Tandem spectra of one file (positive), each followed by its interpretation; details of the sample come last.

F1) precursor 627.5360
627.5363 37 C41H71O4+ precursor
395.3168 11 C24H43O4+
341.3062 100 C21H41O3+
269.2271 6 C20H29+
267.2689 6 C18H35O+
203.1801 21 C15H23+
175.1487 4 C13H19+
171.1174 5 C13H15+
161.1330 4 C12H17+
157.1016 4 C12H13+
147.1173 9 C11H15+
145.1017 5 C11H13+
137.1329 5 C10H17+
135.1173 5 C10H15+
133.1015 17 C10H13+
131.0859 9 C10H11+
123.1171 10 C9H15+
121.1015 9 C9H13+
119.0858 21 C9H11+
117.0702 7 C9H9+
111.1169 5 C8H15+
109.1014 17 C8H13+
107.0857 7 C8H11+
105.0700 16 C8H9+
97.1012 10 C7H13+
95.0856 28 C7H11+
93.0699 11 C7H9+
91.0542 18 C7H7+
Tentative composition C41H71O4+. RT 16.9 min.

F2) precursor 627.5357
627.5363 37 C41H71O4+ precursor
395.3167 10 C24H43O4+
341.3062 100 C21H41O3+
269.2272 5 C20H29+
267.2687 6 C18H35O+
203.1801 21 C15H23+
175.1485 4 C13H19+
171.1174 5 C13H15+
161.1327 5 C12H17+
157.1016 4
147.1173 8 C11H15+
145.1015 5 C11H13+
137.1330 6 C10H17+
135.1171 4 C10H15+
133.1015 19 C10H13+
131.0860 9 C10H11+
123.1171 10 C9H15+
121.1015 9 C9H13+
119.0858 24 C9H11+
117.0702 8 C9H9+
111.1170 5 C8H15+
109.1014 18 C8H13+
107.0857 8 C8H11+
105.0700 16 C8H9+
97.1012 10 C7H13+
95.0855 29 C7H11+
93.0699 11 C7H9+
91.0542 19 C7H7+
Tentative composition C41H71O4+. RT 17.1 min.

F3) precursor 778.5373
778.5391 6 C42H78NNaO8P+ precursor
719.4654 20 C39H69NaO8P+
595.4724 99
573.4898 48 C37H65O4+
463.2239 7 C23H37NaO6P+
184.0741 8
146.9824 100 C2H5NaO4P+
Tentative composition C42H78NNaO8P+. RT 17.7 min.

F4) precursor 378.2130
360.2732 15
308.8686 16
259.2749 16
258.0103 19
141.0912 37 C8H13O2+
137.0965 26 C9H13O+
123.0809 32 C8H11O+
115.0756 32 C6H11O2+
111.0806 31 C7H11O+
109.1018 23 C8H13+
101.0596 46 C5H9O2+
99.0441 100 C5H7O2+
97.0650 73 C6H9O+
Tentative composition C17H32NO8+. This spectrum alone may not be enough to confirm it. RT 16.9 min.

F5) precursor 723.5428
665.4735 10
664.4705 32 C36H68NNaO6P+
541.4800 28
540.4774 100
500.4845 3
146.9824 18 C2H5NaO4P+
Tentatively the lipid SM 34:2;O2 (C39H77N2O6P, [M+Na]+). RT 16.2 min.

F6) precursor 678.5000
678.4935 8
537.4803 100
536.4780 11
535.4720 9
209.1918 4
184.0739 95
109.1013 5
Mass differences fit C2H8NO4P to 537.4803. Low-mass fragments fit 109.1013 C8H13+. Formula: undetermined. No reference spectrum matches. RT 18.0 min.

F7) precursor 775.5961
775.5980 5 C42H84N2O8P+ precursor
716.5240 16 C39H75NO8P+
592.5311 66 C37H70NO4+
570.5493 51
474.2987 6 C24H45NO6P+
272.2975 3
184.0740 4
146.9823 100
Tentative composition C42H84N2O8P+. A better scan would help confirm this. RT 19.3 min.

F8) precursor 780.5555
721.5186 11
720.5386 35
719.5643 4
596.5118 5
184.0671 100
Tentative composition C44H79NO8P+. Some main peaks are unassigned, so the spectrum may be mixed. RT 17.0 min.

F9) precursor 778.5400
778.5389 34 C42H78NNaO8P+ precursor
720.4718 4
719.4658 59 C39H69NaO8P+
596.4777 6
595.4727 100
573.4902 28 C37H65O4+
463.2239 3
146.9825 54 C2H5NaO4P+
Tentative composition C42H78NNaO8P+. Likely class: Glycerophospholipids. RT 17.5 min.

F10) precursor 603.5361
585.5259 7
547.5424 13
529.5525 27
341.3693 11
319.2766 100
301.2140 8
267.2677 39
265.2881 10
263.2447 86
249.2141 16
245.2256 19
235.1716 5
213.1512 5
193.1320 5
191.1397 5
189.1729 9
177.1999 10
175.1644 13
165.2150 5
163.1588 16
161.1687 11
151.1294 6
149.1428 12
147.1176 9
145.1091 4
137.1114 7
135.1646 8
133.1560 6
Tentative composition C39H71O4+. RT 17.2 min.

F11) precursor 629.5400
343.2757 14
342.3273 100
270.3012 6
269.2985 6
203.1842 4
Tentative composition C41H71O4+. What was isolated is the M+2 isotope of that ion. RT 17.0 min.

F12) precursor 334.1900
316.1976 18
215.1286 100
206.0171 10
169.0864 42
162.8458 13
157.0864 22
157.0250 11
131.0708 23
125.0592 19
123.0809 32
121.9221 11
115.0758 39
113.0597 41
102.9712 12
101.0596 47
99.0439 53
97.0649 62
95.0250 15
Low-mass fragments fit 157.0864 C8H13O3+, 131.0708 C6H11O3+, 123.0809 C8H11O+, 115.0758 C6H11O2+. Formula: undetermined. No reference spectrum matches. RT 16.6 min.

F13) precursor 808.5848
624.5059 12
602.5244 5
184.0738 100 C5H15NO4P+
146.9822 15
125.0002 4 C2H6O4P+
Tentatively the lipid PC 38:5 (C46H82NO8P, [M+H]+). RT 19.1 min.

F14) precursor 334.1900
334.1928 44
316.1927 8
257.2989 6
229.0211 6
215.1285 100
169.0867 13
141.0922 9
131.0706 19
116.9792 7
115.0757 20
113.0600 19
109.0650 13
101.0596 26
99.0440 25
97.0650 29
Low-mass fragments fit 131.0706 C6H11O3+, 115.0757 C6H11O2+, 113.0600 C6H9O2+, 97.0650 C6H9O+. Formula: undetermined. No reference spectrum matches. RT 16.3 min.

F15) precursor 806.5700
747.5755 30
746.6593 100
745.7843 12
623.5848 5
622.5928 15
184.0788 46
Tentative composition C46H81NO8P+. Some main peaks are unassigned, so the spectrum may be mixed. RT 17.8 min.

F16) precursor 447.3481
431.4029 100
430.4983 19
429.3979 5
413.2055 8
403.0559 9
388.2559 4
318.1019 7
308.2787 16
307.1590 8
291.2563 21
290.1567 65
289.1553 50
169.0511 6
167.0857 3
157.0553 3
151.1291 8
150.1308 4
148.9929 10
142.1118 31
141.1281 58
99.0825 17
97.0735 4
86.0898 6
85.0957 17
Tentative composition C28H47O4+. Some main peaks are unassigned, so the spectrum may be mixed. RT 16.2 min.

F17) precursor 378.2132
372.1055 17
363.8901 17
284.9741 15
271.0736 19
253.0794 19
177.0918 15 C11H13O2+
171.8423 16
142.0994 42
141.0914 48 C8H13O2+
131.0707 27 C6H11O3+
123.0808 34 C8H11O+
115.0755 41 C6H11O2+
113.1352 15
113.0602 31 C6H9O2+
109.1004 18
101.0598 49 C5H9O2+
99.0693 14
99.0442 100 C5H7O2+
97.0648 71 C6H9O+
Tentative composition C17H32NO8+. This spectrum alone may not be enough to confirm it. RT 16.2 min.

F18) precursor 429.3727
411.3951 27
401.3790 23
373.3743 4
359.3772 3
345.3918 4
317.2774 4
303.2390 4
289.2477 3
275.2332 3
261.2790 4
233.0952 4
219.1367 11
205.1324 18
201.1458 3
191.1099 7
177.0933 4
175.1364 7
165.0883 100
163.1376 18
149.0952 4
Tentative composition C29H49O2+. Some main peaks are unassigned, so the spectrum may be mixed. RT 19.1 min.

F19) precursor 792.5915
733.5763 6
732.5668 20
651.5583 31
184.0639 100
Tentative composition C46H83NO7P+. A better scan would help confirm this. RT 19.6 min.

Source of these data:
Species: Homo sapiens
Mass spectrometer: LTQ Velos ETD
Run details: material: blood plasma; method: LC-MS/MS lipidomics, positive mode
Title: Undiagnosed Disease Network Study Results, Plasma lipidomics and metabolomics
